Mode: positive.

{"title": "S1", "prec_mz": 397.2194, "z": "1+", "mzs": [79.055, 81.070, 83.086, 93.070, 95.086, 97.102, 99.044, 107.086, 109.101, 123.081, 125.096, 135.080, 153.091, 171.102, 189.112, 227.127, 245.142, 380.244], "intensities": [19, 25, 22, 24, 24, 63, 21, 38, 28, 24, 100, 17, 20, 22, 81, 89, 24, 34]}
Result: By mass alone: 171.102 C9H15O3+, 135.080 C9H11O+, 109.101 C8H13+, 107.086 C8H11+, 99.044 C5H7O2+, 97.102 C7H13+, 95.086 C7H11+, 93.070 C7H9+, 83.086 C6H11+, 81.070 C6H9+, 79.055 C6H7+. Tentative formulas, best first: C19H34NaO7+ 0.11. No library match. It comes off at 4.1 min.

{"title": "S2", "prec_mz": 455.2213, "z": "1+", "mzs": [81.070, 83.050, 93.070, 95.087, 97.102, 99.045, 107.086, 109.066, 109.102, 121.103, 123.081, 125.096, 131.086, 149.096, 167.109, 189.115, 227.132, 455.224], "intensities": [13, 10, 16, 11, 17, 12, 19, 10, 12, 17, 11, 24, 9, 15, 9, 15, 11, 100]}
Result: By mass alone: 149.096 C10H13O+, 131.086 C10H11+, 109.102 C8H13+, 107.086 C8H11+, 99.045 C5H7O2+, 97.102 C7H13+, 93.070 C7H9+, 83.050 C5H7O+, 81.070 C6H9+. No formula scored well. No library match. It comes off at 4.1 min.

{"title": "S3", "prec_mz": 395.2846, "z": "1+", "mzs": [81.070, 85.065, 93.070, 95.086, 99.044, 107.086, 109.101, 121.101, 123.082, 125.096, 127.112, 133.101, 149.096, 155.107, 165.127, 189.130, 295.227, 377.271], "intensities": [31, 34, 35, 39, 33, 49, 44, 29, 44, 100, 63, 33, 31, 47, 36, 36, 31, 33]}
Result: By mass alone: 165.127 C11H17O+, 155.107 C9H15O2+, 149.096 C10H13O+, 133.101 C10H13+, 127.112 C8H15O+, 109.101 C8H13+, 107.086 C8H11+, 99.044 C5H7O2+, 95.086 C7H11+, 93.070 C7H9+, 85.065 C5H9O+, 81.070 C6H9+. No formula scored well. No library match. It comes off at 4.1 min.

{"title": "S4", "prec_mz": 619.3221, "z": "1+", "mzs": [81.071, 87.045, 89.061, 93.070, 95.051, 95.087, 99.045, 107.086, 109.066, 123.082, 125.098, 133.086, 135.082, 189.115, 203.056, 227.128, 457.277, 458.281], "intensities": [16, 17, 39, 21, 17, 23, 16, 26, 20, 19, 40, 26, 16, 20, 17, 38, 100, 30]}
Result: Ion formula probably C32H47N2O10+. The call may need more than this one scan. It comes off at 4.1 min.

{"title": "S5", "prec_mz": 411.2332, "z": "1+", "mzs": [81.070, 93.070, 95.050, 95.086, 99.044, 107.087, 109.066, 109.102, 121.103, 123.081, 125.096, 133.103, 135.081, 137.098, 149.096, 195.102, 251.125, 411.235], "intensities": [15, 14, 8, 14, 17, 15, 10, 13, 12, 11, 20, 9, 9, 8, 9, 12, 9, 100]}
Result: By mass alone: 149.096 C10H13O+, 135.081 C9H11O+, 109.102 C8H13+, 99.044 C5H7O2+, 95.086 C7H11+, 95.050 C6H7O+, 93.070 C7H9+, 81.070 C6H9+. No formula scored well. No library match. It comes off at 4.1 min.

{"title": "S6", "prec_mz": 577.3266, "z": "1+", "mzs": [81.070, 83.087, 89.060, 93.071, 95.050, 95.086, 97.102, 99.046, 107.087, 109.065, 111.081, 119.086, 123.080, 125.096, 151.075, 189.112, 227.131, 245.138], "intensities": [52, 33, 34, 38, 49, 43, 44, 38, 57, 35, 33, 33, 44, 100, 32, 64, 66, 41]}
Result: By mass alone: 119.086 C9H11+, 111.081 C7H11O+, 109.065 C7H9O+, 97.102 C7H13+, 95.086 C7H11+, 95.050 C6H7O+, 89.060 C4H9O2+, 81.070 C6H9+. No formula scored well. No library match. It comes off at 4.1 min.

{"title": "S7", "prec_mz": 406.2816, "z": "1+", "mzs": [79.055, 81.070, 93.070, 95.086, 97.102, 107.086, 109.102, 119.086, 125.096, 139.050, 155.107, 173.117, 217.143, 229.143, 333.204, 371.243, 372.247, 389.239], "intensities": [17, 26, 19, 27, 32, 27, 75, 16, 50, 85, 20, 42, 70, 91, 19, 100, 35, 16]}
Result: By mass alone: 173.117 C9H17O3+, 155.107 C9H15O2+, 139.050 C6H7N2O2+, 119.086 C9H11+, 109.102 C8H13+, 107.086 C8H11+, 97.102 C7H13+, 95.086 C7H11+, 93.070 C7H9+, 81.070 C6H9+, 79.055 C6H7+. No formula scored well. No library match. It comes off at 4.2 min.

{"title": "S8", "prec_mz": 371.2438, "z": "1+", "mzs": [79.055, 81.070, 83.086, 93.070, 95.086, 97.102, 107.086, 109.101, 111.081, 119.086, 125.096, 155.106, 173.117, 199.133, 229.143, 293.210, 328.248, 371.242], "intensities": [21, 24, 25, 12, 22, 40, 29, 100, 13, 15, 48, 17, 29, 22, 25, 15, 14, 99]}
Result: By mass alone: 173.117 C9H17O3+, 155.106 C9H15O2+, 119.086 C9H11+, 111.081 C7H11O+, 109.101 C8H13+, 107.086 C8H11+, 97.102 C7H13+, 95.086 C7H11+, 93.070 C7H9+, 83.086 C6H11+, 81.070 C6H9+, 79.055 C6H7+. Tentative formulas, best first: C20H35O6+ 0.35; C21H31N4O2+ 0.09. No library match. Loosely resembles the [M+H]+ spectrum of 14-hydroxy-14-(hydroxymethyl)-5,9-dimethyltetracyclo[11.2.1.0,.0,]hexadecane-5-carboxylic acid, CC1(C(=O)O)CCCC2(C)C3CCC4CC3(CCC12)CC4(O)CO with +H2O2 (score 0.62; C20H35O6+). It comes off at 4.2 min.

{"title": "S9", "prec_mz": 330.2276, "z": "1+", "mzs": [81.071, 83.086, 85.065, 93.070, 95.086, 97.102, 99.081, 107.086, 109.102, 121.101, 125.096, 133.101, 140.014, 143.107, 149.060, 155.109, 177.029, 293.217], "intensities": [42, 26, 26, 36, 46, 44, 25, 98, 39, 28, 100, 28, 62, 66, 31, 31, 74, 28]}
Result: C17H32NO5+; most likely C17H28O5 as [M+NH4]+. No structure assigned. This scan alone may not settle the call. (p = 0.81). It comes off at 4.2 min.
Peaks: 81.071 = C6H9+; 83.086 = C6H11+; 85.065 = C5H9O+; 93.070 = C7H9+; 95.086 = C7H11+; 97.102 = C7H13+; 99.081 = C6H11O+; 107.086 = C8H11+; 109.102 = C8H13+; 133.101 = C10H13+; 143.107 = C8H15O2+; 149.060 = C9H9O2+

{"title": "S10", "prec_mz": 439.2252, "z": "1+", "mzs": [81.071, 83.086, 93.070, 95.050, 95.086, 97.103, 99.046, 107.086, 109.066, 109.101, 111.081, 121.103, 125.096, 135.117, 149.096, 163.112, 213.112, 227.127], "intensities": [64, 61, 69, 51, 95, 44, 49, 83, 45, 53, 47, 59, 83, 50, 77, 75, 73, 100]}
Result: By mass alone: 163.112 C11H15O+, 149.096 C10H13O+, 135.117 C10H15+, 111.081 C7H11O+, 109.101 C8H13+, 107.086 C8H11+, 95.086 C7H11+, 95.050 C6H7O+, 93.070 C7H9+, 83.086 C6H11+, 81.071 C6H9+. No formula scored well. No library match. It comes off at 4.2 min.

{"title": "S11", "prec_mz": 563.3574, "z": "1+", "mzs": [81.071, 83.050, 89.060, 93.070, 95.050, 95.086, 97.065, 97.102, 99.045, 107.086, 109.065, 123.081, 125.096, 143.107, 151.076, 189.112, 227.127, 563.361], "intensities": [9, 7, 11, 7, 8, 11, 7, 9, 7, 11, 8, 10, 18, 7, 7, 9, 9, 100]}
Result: Tentative formulas, best first: C32H51O8+ 0.89. Under C32H51O8+: peaks explained: 189.112 C9H17O4+, 151.076 C9H11O2+, 143.107 C8H15O2+, 109.065 C7H9O+, 107.086 C8H11+, 99.045 C5H7O2+, 97.102 C7H13+, 97.065 C6H9O+, 95.086 C7H11+, 95.050 C6H7O+, 93.070 C7H9+, 83.050 C5H7O+, 81.071 C6H9+. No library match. It comes off at 4.2 min.

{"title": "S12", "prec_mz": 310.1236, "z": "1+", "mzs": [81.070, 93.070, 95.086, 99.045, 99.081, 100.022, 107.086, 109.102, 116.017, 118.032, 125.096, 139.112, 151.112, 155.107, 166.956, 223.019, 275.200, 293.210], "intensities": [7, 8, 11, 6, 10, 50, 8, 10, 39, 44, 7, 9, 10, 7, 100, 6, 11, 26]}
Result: By mass alone: 155.107 C9H15O2+, 151.112 C10H15O+, 139.112 C9H15O+, 109.102 C8H13+, 107.086 C8H11+, 99.081 C6H11O+, 99.045 C5H7O2+, 95.086 C7H11+, 93.070 C7H9+, 81.070 C6H9+. No formula scored well. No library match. It comes off at 4.2 min.

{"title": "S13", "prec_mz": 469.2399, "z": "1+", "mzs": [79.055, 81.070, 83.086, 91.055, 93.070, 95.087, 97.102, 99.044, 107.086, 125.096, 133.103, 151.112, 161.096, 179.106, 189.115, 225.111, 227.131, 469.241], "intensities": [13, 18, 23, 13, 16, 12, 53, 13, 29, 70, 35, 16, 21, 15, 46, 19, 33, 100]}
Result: Ion formula probably C22H38NaO9+. It comes off at 4.2 min.
Peaks: 79.055 = C6H7+; 81.070 = C6H9+; 83.086 = C6H11+; 91.055 = C7H7+; 93.070 = C7H9+; 97.102 = C7H13+; 99.044 = C5H7O2+; 107.086 = C8H11+; 151.112 = C10H15O+; 161.096 = C11H13O+; 179.106 = C11H15O2+; 469.241 = C22H38NaO9+ (precursor)

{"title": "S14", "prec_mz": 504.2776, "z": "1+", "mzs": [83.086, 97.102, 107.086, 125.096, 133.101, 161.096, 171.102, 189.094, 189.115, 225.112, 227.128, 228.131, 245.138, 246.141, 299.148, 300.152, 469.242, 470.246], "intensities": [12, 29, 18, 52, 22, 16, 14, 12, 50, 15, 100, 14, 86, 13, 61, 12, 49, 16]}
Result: Losses from the precursor: H2O + NH3 to 469.242. By mass alone: 171.102 C9H15O3+, 133.101 C10H13+, 107.086 C8H11+, 97.102 C7H13+, 83.086 C6H11+. No formula scored well. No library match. It comes off at 4.2 min.

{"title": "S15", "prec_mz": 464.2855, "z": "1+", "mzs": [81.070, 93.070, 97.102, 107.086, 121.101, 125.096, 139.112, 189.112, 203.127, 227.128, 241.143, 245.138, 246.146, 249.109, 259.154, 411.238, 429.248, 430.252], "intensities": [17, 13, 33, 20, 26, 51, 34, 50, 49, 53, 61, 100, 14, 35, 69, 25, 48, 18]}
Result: Ion formula probably C22H42NO9+. It comes off at 4.2 min.
Peaks: 81.070 = C6H9+; 93.070 = C7H9+; 97.102 = C7H13+; 107.086 = C8H11+; 139.112 = C9H15O+; 189.112 = C9H17O4+; 203.127 = C10H19O4+; 227.128 = C12H19O4+; 241.143 = C13H21O4+; 245.138 = C12H21O5+; 259.154 = C13H23O5+; 411.238 = C22H35O7+ (loss of 2 H2O + NH3); 429.248 = C22H37O8+ (loss of H2O + NH3)

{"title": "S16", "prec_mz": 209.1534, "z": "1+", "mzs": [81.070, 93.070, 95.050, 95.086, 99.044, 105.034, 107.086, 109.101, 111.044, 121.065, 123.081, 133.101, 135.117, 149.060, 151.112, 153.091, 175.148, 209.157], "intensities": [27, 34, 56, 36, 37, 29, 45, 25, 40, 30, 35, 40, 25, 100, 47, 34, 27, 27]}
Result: The ion is C13H21O2+. (p = 1.00). It comes off at 4.2 min.
Peaks: 81.070 = C6H9+; 93.070 = C7H9+; 95.050 = C6H7O+; 95.086 = C7H11+; 99.044 = C5H7O2+; 105.034 = C7H5O+; 107.086 = C8H11+; 109.101 = C8H13+; 111.044 = C6H7O2+ (loss of C7H14); 121.065 = C8H9O+ (loss of C5H12O); 133.101 = C10H13+ (loss of C3H8O2); 135.117 = C10H15+ (loss of C3H6O2); 151.112 = C10H15O+ (loss of C3H6O); 153.091 = C9H13O2+ (loss of C4H8)

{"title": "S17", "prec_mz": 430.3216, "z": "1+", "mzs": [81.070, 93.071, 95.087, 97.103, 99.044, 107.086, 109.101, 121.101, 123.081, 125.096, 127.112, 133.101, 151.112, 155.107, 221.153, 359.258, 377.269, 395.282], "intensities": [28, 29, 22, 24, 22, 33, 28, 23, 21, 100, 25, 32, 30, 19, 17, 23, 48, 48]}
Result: By mass alone: 155.107 C9H15O2+, 151.112 C10H15O+, 133.101 C10H13+, 127.112 C8H15O+, 109.101 C8H13+, 107.086 C8H11+, 99.044 C5H7O2+, 81.070 C6H9+. No formula scored well. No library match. It comes off at 4.3 min.

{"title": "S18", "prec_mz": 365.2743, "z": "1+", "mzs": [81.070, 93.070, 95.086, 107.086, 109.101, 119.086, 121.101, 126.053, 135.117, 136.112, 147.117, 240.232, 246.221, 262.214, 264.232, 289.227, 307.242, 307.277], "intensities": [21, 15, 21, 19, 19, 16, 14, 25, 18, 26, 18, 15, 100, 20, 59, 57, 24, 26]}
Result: By mass alone: 147.117 C11H15+, 136.112 C9H14N+, 135.117 C10H15+, 119.086 C9H11+, 109.101 C8H13+, 107.086 C8H11+, 95.086 C7H11+, 93.070 C7H9+, 81.070 C6H9+. No formula scored well. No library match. It comes off at 4.3 min.

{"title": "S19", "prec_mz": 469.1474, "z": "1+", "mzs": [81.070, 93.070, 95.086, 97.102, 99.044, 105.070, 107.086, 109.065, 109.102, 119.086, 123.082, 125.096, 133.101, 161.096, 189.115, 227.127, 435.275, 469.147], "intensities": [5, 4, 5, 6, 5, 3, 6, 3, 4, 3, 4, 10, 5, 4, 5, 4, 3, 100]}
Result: Ion formula probably C23H26NaO9+. (p = 0.67). It comes off at 4.3 min.
Peaks: 81.070 = C6H9+; 93.070 = C7H9+; 95.086 = C7H11+; 97.102 = C7H13+; 99.044 = C5H7O2+; 105.070 = C8H9+; 107.086 = C8H11+; 109.065 = C7H9O+; 109.102 = C8H13+; 119.086 = C9H11+; 133.101 = C10H13+; 161.096 = C11H13O+; 227.127 = C12H19O4+; 469.147 = C23H26NaO9+ (precursor)

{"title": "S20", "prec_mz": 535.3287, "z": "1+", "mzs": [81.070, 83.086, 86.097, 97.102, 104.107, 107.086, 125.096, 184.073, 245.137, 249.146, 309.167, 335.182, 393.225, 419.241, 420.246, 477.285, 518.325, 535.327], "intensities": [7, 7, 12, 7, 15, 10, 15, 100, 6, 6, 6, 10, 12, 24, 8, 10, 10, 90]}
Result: By mass alone: 107.086 C8H11+, 104.107 C5H14NO+, 97.102 C7H13+, 86.097 C5H12N+, 83.086 C6H11+, 81.070 C6H9+. No formula scored well. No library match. It comes off at 4.3 min.

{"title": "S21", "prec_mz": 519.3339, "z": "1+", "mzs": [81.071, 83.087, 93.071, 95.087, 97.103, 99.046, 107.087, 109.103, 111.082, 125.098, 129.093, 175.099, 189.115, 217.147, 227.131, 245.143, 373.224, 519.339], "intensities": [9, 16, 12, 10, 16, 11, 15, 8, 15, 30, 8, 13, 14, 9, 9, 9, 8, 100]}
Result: No formula scored well. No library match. It comes off at 4.3 min.

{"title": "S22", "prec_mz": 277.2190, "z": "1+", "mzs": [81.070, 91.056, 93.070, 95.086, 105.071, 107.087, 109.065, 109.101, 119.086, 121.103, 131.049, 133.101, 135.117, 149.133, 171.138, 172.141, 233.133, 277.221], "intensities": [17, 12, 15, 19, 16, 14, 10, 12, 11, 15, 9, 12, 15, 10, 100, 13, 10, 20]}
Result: No formula scored well. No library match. It comes off at 4.3 min.

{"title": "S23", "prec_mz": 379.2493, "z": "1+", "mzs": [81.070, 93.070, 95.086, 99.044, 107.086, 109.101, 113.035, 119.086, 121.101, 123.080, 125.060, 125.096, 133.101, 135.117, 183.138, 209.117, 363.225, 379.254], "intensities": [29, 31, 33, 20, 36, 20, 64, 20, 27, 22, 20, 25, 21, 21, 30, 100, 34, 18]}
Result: C22H35O5+; most likely C22H34O5 as [M+H]+. No structure assigned. (p = 0.83). It comes off at 4.3 min.
Peaks: 81.070 = C6H9+; 93.070 = C7H9+; 95.086 = C7H11+; 99.044 = C5H7O2+; 107.086 = C8H11+; 109.101 = C8H13+; 119.086 = C9H11+; 125.060 = C7H9O2+; 133.101 = C10H13+; 135.117 = C10H15+; 183.138 = C11H19O2+; 209.117 = C12H17O3+

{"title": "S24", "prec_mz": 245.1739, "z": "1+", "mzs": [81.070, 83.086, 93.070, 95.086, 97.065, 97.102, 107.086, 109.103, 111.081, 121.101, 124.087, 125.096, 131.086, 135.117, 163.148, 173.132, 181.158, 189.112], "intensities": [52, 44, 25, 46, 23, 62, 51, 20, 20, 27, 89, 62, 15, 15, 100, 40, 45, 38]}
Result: Losses from the precursor: C4H8 to 189.112, CH2O2 + H2O to 181.158. By mass alone: 124.087 C6H10N3+, 111.081 C7H11O+, 97.102 C7H13+, 97.065 C6H9O+, 95.086 C7H11+, 83.086 C6H11+, 81.070 C6H9+. No formula scored well. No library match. It comes off at 4.3 min.

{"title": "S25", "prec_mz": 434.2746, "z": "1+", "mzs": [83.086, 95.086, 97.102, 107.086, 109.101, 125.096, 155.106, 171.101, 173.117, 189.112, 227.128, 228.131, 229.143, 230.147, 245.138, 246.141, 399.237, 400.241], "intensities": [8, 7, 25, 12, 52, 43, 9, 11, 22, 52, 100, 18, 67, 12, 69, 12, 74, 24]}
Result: C21H40NO8+; most likely C21H36O8 as [M+NH4]+. No structure assigned. (p = 0.99). It comes off at 4.4 min.
Peaks: 83.086 = C6H11+; 95.086 = C7H11+; 97.102 = C7H13+; 107.086 = C8H11+; 109.101 = C8H13+; 155.106 = C9H15O2+; 171.101 = C9H15O3+; 173.117 = C9H17O3+; 189.112 = C9H17O4+; 227.128 = C12H19O4+; 229.143 = C12H21O4+; 245.138 = C12H21O5+; 399.237 = C21H35O7+ (loss of H2O + NH3)

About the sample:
Source given for the study: Bike
Mass spectrometer: Q Exactive
Preparation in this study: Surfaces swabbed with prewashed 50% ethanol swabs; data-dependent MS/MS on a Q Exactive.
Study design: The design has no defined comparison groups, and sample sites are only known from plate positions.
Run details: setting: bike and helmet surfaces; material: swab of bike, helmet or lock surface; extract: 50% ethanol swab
Title: Wide MS Course Human Habitat Group 1
MassIVE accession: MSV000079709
